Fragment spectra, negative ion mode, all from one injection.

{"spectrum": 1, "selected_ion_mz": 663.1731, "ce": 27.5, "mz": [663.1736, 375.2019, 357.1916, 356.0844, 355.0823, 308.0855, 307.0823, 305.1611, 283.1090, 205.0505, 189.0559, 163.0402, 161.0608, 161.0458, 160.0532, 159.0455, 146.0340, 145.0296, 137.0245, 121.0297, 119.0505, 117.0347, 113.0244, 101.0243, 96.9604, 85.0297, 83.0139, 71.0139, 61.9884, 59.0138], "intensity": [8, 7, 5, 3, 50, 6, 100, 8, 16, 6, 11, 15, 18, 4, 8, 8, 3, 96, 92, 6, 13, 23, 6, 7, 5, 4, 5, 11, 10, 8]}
Ion formula probably C34H31O14-.

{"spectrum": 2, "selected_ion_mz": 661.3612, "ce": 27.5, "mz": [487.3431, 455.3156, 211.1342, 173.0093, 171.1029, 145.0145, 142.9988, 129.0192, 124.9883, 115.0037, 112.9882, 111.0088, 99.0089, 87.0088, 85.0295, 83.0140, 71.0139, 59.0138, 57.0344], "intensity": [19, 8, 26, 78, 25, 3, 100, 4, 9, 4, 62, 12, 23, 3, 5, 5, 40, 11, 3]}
Low-mass fragments fit 173.0093 C6H5O6-, 142.9988 C5H3O5-, 71.0139 C3H3O2-. Tentative formulas, best first: C36H53O11- (score 0.24, explains 95%); C37H49N4O7- (score 0.13, explains 100%). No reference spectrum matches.

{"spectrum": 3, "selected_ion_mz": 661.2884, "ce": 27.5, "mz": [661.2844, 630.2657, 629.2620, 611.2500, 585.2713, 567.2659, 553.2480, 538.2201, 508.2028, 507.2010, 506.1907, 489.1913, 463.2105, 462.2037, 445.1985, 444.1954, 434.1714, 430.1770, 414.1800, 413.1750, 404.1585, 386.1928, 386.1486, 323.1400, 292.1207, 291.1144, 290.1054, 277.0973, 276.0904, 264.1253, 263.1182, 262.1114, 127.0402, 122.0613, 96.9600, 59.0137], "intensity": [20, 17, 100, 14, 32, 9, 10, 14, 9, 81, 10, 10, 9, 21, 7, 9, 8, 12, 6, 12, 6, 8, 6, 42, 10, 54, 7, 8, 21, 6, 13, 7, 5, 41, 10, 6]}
Neutral losses: CH4O to 629.2620. Low-mass fragments fit 127.0402 C6H7O3-, 122.0613 C7H8NO-, 59.0137 C2H3O2-. No confident formula. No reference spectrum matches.

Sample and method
Organism listed for the study: Punica granatum
Acquired on: Q Exactive
Title: Reference metabolome of Punica granatum, several tissues, redundant spectra removed
